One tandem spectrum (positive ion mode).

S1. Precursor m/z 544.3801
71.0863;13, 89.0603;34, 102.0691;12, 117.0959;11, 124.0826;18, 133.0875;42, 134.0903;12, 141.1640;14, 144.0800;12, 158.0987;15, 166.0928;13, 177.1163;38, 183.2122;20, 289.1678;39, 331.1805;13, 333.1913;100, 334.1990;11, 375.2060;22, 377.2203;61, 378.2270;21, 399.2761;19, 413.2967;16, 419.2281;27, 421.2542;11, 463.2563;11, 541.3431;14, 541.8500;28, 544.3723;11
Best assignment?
By mass alone: 144.0800 C10H10N+, 141.1640 C10H21+, 89.0603 C4H9O2+, 71.0863 C5H11+. RT = 8.4 min

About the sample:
Source given for the study: food metagenome
Instrument: maXis
Study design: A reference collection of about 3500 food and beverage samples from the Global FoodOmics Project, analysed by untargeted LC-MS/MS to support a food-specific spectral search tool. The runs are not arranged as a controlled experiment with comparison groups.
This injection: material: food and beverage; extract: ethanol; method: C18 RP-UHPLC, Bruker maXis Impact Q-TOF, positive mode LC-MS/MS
Study: Global Foodomics dataset 3500
Tags: food
MassIVE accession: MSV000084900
